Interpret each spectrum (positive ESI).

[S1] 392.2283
97.065;1000 C6H9O+
99.044;929 C5H7O2+
123.081;779
113.060;578 C6H9O2+
101.060;568 C5H9O2+
169.086;482 C9H13O3+
109.065;430 C7H9O+
111.081;409 C7H11O+
115.076;386 C6H11O2+
157.086;353 C8H13O3+
125.060;301 C7H9O2+
139.075;275 C8H11O2+
121.101;253 C9H13+
95.086;238 C7H11+
131.070;237 C6H11O3+
153.091;224 C9H13O2+
111.044;208 C6H7O2+
95.049;198 C6H7O+
137.096;182 C9H13O+
127.075;177 C7H11O2+
141.091;172 C8H13O2+
93.070;166 C7H9+
74.096;155
107.086;139 C8H11+
71.049;131 C4H7O+
109.101;130 C8H13+
99.081;128 C6H11O+
165.091;127 C10H13O2+
Interpretation: Tentative composition C18H34NO8+. Confidence 0.55. Retention 4.2 min.

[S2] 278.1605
113.060;1000 C6H9O2+ (loss of C6H15NO4)
127.075;917 C7H11O2+ (loss of C5H13NO4)
99.081;781 C6H11O+ (loss of C6H13NO5)
57.034;634 C3H5O+
59.049;511 C3H7O+
75.044;481 C3H7O2+
97.065;429 C6H9O+ (loss of C6H15NO5)
101.060;361 C5H9O2+ (loss of C7H15NO4)
87.044;333 C4H7O2+ (loss of C8H17NO4)
227.128;330
126.068;297
69.033;288 C4H5O+
55.054;248 C4H7+
69.070;228 C5H9+
185.117;164 C10H17O3+ (loss of C2H7NO3)
83.049;150 C5H7O+ (loss of C7H17NO5)
71.049;146 C4H7O+
161.081;145 C7H13O4+ (loss of C5H11NO2)
67.054;140 C5H7+
85.028;137 C4H5O2+ (loss of C8H19NO4)
211.133;136
55.018;131 C3H3O+
147.117;130 C11H15+ (loss of CH9NO6)
115.075;124 C6H11O2+ (loss of C6H13NO4)
79.054;118 C6H7+ (loss of C6H17NO6)
111.081;113 C7H11O+ (loss of C5H13NO5)
109.065;110 C7H9O+ (loss of C5H15NO5)
111.044;106 C6H7O2+ (loss of C6H17NO4)
Interpretation: Ion C12H24NO6+, likely [M+NH4]+ of C12H20O6; structure open. Confidence 0.86. Retention 4.9 min.

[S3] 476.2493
97.065;1000 C6H9O+
74.096;740
130.159;734
123.081;681
99.044;562 C5H7O2+
169.086;456 C9H13O3+
109.065;437 C7H9O+
115.076;401 C6H11O2+
113.060;387 C6H9O2+
111.081;371 C7H11O+
101.060;365 C5H9O2+
95.086;310 C7H11+
125.060;305 C7H9O2+
139.075;259 C8H11O2+
111.044;254 C6H7O2+
137.096;204 C9H13O+
153.091;201 C9H13O2+
127.075;189 C7H11O2+
121.101;169 C9H13+
95.049;168 C6H7O+
157.086;154 C8H13O3+
183.101;154 C10H15O3+
85.029;153 C4H5O2+
109.102;145 C8H13+
151.075;145 C9H11O2+
165.091;142 C10H13O2+
93.070;141 C7H9+
107.086;135 C8H11+
Interpretation: Tentative composition C22H38NO10+. Confidence 0.84. Retention 5.0 min.

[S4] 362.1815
169.086;1000 C9H13O3+ (loss of C7H15NO5)
183.101;515 C10H15O3+ (loss of C6H13NO5)
109.065;427 C7H9O+
123.080;382
101.060;340 C5H9O2+
103.039;254 C4H7O3+
121.101;203 C9H13+
187.096;176 C9H15O4+ (loss of C7H13NO4)
141.091;162 C8H13O2+
125.060;148 C7H9O2+
327.143;144 C16H23O7+ (loss of H2O + NH3)
74.096;140
127.075;135 C7H11O2+
97.065;131 C6H9O+
185.117;114 C10H17O3+ (loss of C6H11NO5)
111.044;112 C6H7O2+
165.091;107 C10H13O2+ (loss of C6H15NO6)
225.148;99 C13H21O3+ (loss of C3H7NO5)
139.112;89 C9H15O+
181.086;87 C10H13O3+ (loss of C6H15NO5)
207.138;86 C13H19O2+ (loss of C3H9NO6)
201.075;84 C9H13O5+ (loss of C7H15NO3)
95.086;81 C7H11+
143.070;79 C7H11O3+
345.153;74 C16H25O8+ (loss of NH3)
115.076;71 C6H11O2+
197.153;67 C12H21O2+ (loss of C4H7NO6)
139.075;62 C8H11O2+
Interpretation: Ion C16H28NO8+, likely [M+NH4]+ of C16H24O8; structure open. Confidence 0.86. Retention 3.6 min.

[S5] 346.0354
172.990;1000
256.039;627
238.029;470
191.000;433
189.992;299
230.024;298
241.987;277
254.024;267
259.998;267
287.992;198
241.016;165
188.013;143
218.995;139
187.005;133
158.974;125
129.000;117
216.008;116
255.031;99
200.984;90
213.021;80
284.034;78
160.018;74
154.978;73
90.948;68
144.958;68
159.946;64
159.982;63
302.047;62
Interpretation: Reads as iron adduct ion (FeC12H18O8+). Confidence 0.84. Retention 1.4 min.

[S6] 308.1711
97.065;1000 C6H9O+
101.060;760 C5H9O2+
203.065;653
99.044;479 C5H7O2+
113.060;428 C6H9O2+ (loss of C7H17NO5)
131.070;423 C6H11O3+ (loss of C7H15NO4)
111.081;344 C7H11O+ (loss of C6H15NO6)
291.079;320
95.049;283 C6H7O+
71.049;270 C4H7O+
109.065;268 C7H9O+ (loss of C6H17NO6)
99.081;252 C6H11O+
139.076;247 C8H11O2+ (loss of C5H15NO5)
123.081;238
233.058;232
59.049;231 C3H7O+
165.091;229 C10H13O2+ (loss of C3H13NO5)
111.044;220 C6H7O2+ (loss of C7H19NO5)
147.002;217
245.075;214
55.055;211 C4H7+
95.086;196 C7H11+
127.076;179 C7H11O2+ (loss of C6H15NO5)
121.101;160 C9H13+ (loss of C4H13NO7)
57.034;157 C3H5O+
85.065;140 C5H9O+
273.090;140
93.070;134 C7H9+
Interpretation: Ion C13H26NO7+, likely [M+NH4]+ of C13H22O7; structure open. Confidence 0.90. Retention 4.5 min.

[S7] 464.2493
97.065;1000 C6H9O+
99.044;775 C5H7O2+
113.060;451 C6H9O2+
123.081;378
115.076;369 C6H11O2+
101.060;329 C5H9O2+
109.065;285 C7H9O+
74.096;260
111.081;255 C7H11O+
169.086;203 C9H13O3+
130.159;201
95.086;193 C7H11+
157.086;181 C8H13O3+
59.049;160 C3H7O+
125.060;153 C7H9O2+
95.049;142 C6H7O+
55.055;139 C4H7+
111.044;136 C6H7O2+
127.075;136 C7H11O2+
85.029;132 C4H5O2+
71.049;129 C4H7O+
57.034;125 C3H5O+
137.096;117 C9H13O+
99.081;116 C6H11O+
83.049;108 C5H7O+
93.070;108 C7H9+
139.075;107 C8H11O2+
121.101;106 C9H13+
Interpretation: Tentative composition C21H38NO10+. This spectrum alone may not be enough to confirm it. Confidence 0.62. Retention 5.2 min.

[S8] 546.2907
130.159;1000 C8H20N+
74.096;395 C4H12N+
97.065;312 C6H9O+
99.044;215 C5H7O2+
123.080;194
113.060;153 C6H9O2+
109.065;135 C7H9O+
115.076;125 C6H11O2+
169.086;118 C9H13O3+
111.081;117 C7H11O+
101.060;104 C5H9O2+
95.086;92 C7H11+
139.075;79 C8H11O2+
125.060;79 C7H9O2+
137.096;65 C9H13O+
121.101;65 C9H13+
111.044;64 C6H7O2+
127.075;63 C7H11O2+
153.091;57 C9H13O2+
99.081;57 C6H11O+
93.070;53 C7H9+
95.049;53 C6H7O+
157.086;52 C8H13O3+
109.101;45 C8H13+
511.251;45
107.086;45 C8H11+
83.049;43 C5H7O+
165.091;43 C10H13O2+
Interpretation: Tentative composition C24H45NNaO11+. This ion alone may not settle the call. Confidence 0.79. Retention 5.9 min.

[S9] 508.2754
97.065;1000 C6H9O+
99.044;828 C5H7O2+
115.076;430 C6H11O2+
123.081;401
113.060;366 C6H9O2+
101.060;358 C5H9O2+
74.097;331
111.081;242 C7H11O+
109.065;206 C7H9O+
157.086;200 C8H13O3+
130.159;178
125.060;177 C7H9O2+
169.086;162 C9H13O3+
95.086;146 C7H11+
55.055;136 C4H7+
59.049;132 C3H7O+
57.034;122 C3H5O+
71.049;118 C4H7O+
99.081;107 C6H11O+
95.049;105 C6H7O+
111.044;100 C6H7O2+
83.049;98 C5H7O+
127.075;97 C7H11O2+
137.096;97 C9H13O+
139.075;91 C8H11O2+
69.070;91 C5H9+
85.029;89 C4H5O2+
73.065;89 C4H9O+
Interpretation: Tentative composition C23H42NO11+. Confidence 0.56. Retention 5.5 min.

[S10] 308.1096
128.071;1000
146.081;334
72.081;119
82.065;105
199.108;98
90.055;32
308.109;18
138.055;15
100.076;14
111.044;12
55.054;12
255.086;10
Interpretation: Formula candidates: C10H18N3O8+, score 0.72. Top candidate: [M+H]+ of C10H17N3O8. Under C10H18N3O8+: fragments: 199.108 C9H15N2O3+, 146.081 C6H12NO3+, 128.071 C6H10NO2+, 82.065 C5H8N+, 72.081 C4H10N+. Retention 2.3 min.

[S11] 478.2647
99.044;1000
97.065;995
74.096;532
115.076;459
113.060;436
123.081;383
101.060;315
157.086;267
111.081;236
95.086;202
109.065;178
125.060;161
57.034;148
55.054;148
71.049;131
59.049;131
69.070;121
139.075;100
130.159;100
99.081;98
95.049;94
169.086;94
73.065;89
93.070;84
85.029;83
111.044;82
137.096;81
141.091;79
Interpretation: Fragments with one fitting formula: 130.159 C8H20N+, 95.086 C7H11+, 93.070 C7H9+, 85.029 C4H5O2+, 74.096 C4H12N+, 69.070 C5H9+, 59.049 C3H7O+, 57.034 C3H5O+, 55.054 C4H7+. Formula candidates: C22H40NO10+, score 0.44. Retention 5.9 min.

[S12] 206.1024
171.065;1000 C8H11O4+ (loss of H2O + NH3)
170.081;643 C8H12NO3+ (loss of 2 H2O)
116.034;540 C4H6NO3+ (loss of C4H10O2)
103.039;511 C4H7O3+ (loss of C4H9NO2)
189.076;466 C8H13O5+ (loss of NH3)
188.092;424 C8H14NO4+ (loss of H2O)
146.073;346
101.060;307 C5H9O2+ (loss of C3H7NO3)
90.055;283 C3H8NO2+ (loss of C5H8O3)
128.071;278 C6H10NO2+ (loss of C2H6O3)
98.024;259 C4H4NO2+ (loss of C4H12O3)
188.107;228
125.060;217 C7H9O2+ (loss of CH7NO3)
111.044;162 C6H7O2+ (loss of C2H9NO3)
153.055;160 C8H9O3+ (loss of 2 H2O + NH3)
147.080;109
147.065;103 C6H11O4+ (loss of C2H5NO)
160.112;96
72.045;87 C3H6NO+ (loss of C5H10O4)
97.029;80 C5H5O2+ (loss of C3H11NO3)
135.044;78 C8H7O2+ (loss of H9NO3)
188.128;72
73.065;61 C4H9O+ (loss of C4H7NO4)
85.028;58 C4H5O2+ (loss of C4H11NO3)
100.040;51 C4H6NO2+ (loss of C4H10O3)
72.081;50 C4H10N+ (loss of C4H6O5)
143.070;46 C7H11O3+ (loss of CH5NO2)
98.060;45 C5H8NO+ (loss of C3H8O4)
Interpretation: Ion C8H16NO5+, likely [M+H]+ of C8H15NO5; structure open. Confidence 0.83. Retention 1.2 min.
Possible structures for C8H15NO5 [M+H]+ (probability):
  CC1OC(CC(N)=O)C(O)C(O)C1O (0.08)
  3-[(2,3-dihydroxy-3-methylbutanoyl)amino]propanoic acid, CC(C)(O)C(O)C(=O)NCCC(=O)O (0.05)
  none of these (0.87)

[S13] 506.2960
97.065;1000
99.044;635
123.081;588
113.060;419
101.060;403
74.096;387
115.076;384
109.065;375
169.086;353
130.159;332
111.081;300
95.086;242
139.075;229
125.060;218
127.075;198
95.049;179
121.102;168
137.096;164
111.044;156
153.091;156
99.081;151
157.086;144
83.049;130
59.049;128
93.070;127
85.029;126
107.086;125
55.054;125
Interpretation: Fragments with one fitting formula: 130.159 C8H20N+, 121.102 C9H13+, 107.086 C8H11+, 95.086 C7H11+, 93.070 C7H9+, 85.029 C4H5O2+, 74.096 C4H12N+, 59.049 C3H7O+, 55.054 C4H7+. Formula candidates: C24H44NO10+, score 0.43. Retention 5.0 min.

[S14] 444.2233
74.096;1000 C4H12N+
97.065;606 C6H9O+
99.044;408 C5H7O2+
109.065;363 C7H9O+
113.060;348 C6H9O2+
123.081;336
169.086;272 C9H13O3+
115.076;239 C6H11O2+
111.081;187 C7H11O+
95.086;185 C7H11+
101.060;181 C5H9O2+
125.060;172 C7H9O2+
111.044;158 C6H7O2+
137.096;141 C9H13O+
127.075;124 C7H11O2+
121.101;104 C9H13+
157.086;100 C8H13O3+
183.102;95 C10H15O3+
130.159;93 C8H20N+
139.075;92 C8H11O2+
81.070;92 C6H9+
99.081;89 C6H11O+
109.102;88 C8H13+
153.091;83 C9H13O2+
107.086;76 C8H11+
143.070;74 C7H11O3+
165.091;72 C10H13O2+
57.034;69 C3H5O+
Interpretation: Tentative composition C19H35NNaO9+. This ion alone may not settle the call. Confidence 0.76. Retention 5.5 min.

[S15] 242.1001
242.100;1000 C9H17NNaO5+ precursor
196.079;134
224.091;127 C9H15NNaO4+ (loss of H2O)
103.039;79 C4H7O3+ (loss of C5H10NNaO2)
137.060;74 C8H9O2+ (loss of CH8NNaO3)
129.000;71
111.984;60
206.082;59
224.129;53
153.053;53 C6H10NaO3+ (loss of C3H7NO2)
196.097;51
105.043;51
112.037;50 C3H7NNaO2+ (loss of C6H10O3)
224.165;49
112.076;48 C6H10NO+ (loss of C3H7NaO4)
159.969;45
114.091;44 C6H12NO+ (loss of C3H5NaO4)
113.060;43 C6H9O2+ (loss of C3H8NNaO3)
182.081;43 C9H12NO3+ (loss of H5NaO2)
114.055;41 C5H8NO2+ (loss of C4H9NaO3)
111.044;40 C6H7O2+ (loss of C3H10NNaO3)
177.980;38
154.087;36 C8H12NO2+ (loss of CH5NaO3)
58.065;36 C3H8N+ (loss of C6H9NaO5)
131.974;35
109.065;32 C7H9O+ (loss of C2H8NNaO4)
183.065;31 C9H11O4+ (loss of H6NNaO)
110.060;30 C6H8NO+ (loss of C3H9NaO4)
Interpretation: The ion is C9H17NNaO5+. A better scan would help confirm this. Confidence 0.91. Retention 2.5 min.

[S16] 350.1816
113.060;1000 C6H9O2+
95.049;345 C6H7O+
97.065;269 C6H9O+
101.060;211 C5H9O2+
99.044;149 C5H7O2+
111.081;131 C7H11O+
71.049;107 C4H7O+
67.054;105 C5H7+
59.049;93 C3H7O+
123.080;82
69.070;80 C5H9+
57.034;72 C3H5O+
85.065;57 C5H9O+
109.065;55 C7H9O+
55.054;55 C4H7+
79.054;52 C6H7+
127.075;47 C7H11O2+
95.086;44 C7H11+
137.096;44 C9H13O+
115.076;40
81.070;36
99.081;32
93.070;32
73.065;31
181.086;31
85.029;30
125.060;30
139.075;28
Interpretation: Tentative composition C15H28NO8+. Confidence 0.80. Retention 5.2 min.

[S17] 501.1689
501.169;1000 C19H30N2NaO12+ precursor
429.148;250
298.090;152 C11H17NNaO7+
226.069;142 C8H13NNaO5+
208.058;41 C8H11NNaO4+
244.080;35 C8H15NNaO6+
411.139;28
138.055;24 C7H8NO2+
351.117;21
148.037;13 C6H7NNaO2+
381.127;11
336.972;9
300.107;9
90.967;9
83.010;8
61.058;7
Interpretation: Likely (NAG)(anNAM)-None, CC(=O)NC1C(OC2C3COC(O3)C(NC(C)=O)C2OC(C)C(=O)O)OC(CO)C(O)C1O (C19H30N2O12, [M+Na]+). Confidence 0.77. Retention 2.2 min.
Possible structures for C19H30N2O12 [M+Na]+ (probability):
  (NAG)(anNAM)-None, CC(=O)NC1C(OC2C3COC(O3)C(NC(C)=O)C2OC(C)C(=O)O)OC(CO)C(O)C1O (0.77)
  none of these (0.23)

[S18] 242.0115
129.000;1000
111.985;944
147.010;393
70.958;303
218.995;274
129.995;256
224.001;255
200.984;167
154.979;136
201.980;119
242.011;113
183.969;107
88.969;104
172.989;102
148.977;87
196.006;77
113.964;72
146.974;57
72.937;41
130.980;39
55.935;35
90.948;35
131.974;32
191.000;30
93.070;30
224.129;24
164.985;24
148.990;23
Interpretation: Neutral losses: H2O to 224.001. Formula candidates: C9H8NO5S+, score 0.86. Top candidate: [M+H]+ of C9H7NO5S. Under C9H8NO5S+: fragment formulas: 224.001 C9H6NO4S+, 201.980 C6H4NO5S+, 200.984 C7H5O5S+, 196.006 C8H6NO3S+, 172.989 C6H5O4S+, 146.974 C4H3O4S+, 129.995 C4H4NO2S+, 129.000 C5H5O2S+, 113.964 C3NO2S+, 111.985 C4H2NOS+, 88.969 C2HO2S+. Retention 1.4 min.

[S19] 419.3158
149.023;1000 C8H5O3+
71.086;883 C5H11+
85.101;543 C6H13+
57.070;430 C4H9+
127.148;64 C9H19+
167.034;39
293.175;14
53.003;12
Interpretation: Ion C26H43O4+, likely [M+H]+ of C26H42O4; structure open. Confidence 0.98. Retention 0.5 min.
Possible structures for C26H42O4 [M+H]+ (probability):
  Diisononyl phthalate, CC(C)CCCCCCOC(=O)c1ccccc1C(=O)OCCCCCCC(C)C (0.30)
  Bis(3,5,5-trimethylhexyl) phthalate, CC(CCOC(=O)c1ccccc1C(=O)OCCC(C)CC(C)(C)C)CC(C)(C)C (0.05)
  bis(2,4-dimethylheptyl) benzene-1,2-dicarboxylate, CCCC(C)CC(C)COC(=O)c1ccccc1C(=O)OCC(C)CC(C)CCC (0.03)
  none of these (0.62)

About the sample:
Organism listed for the study: Cyanobacteria
Acquired on: Q Exactive
Study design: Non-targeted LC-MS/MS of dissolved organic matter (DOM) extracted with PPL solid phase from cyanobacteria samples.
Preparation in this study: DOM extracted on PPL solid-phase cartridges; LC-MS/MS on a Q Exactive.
Material: dissolved organic matter PPL extract
Extract: PPL solid phase extraction
Dataset: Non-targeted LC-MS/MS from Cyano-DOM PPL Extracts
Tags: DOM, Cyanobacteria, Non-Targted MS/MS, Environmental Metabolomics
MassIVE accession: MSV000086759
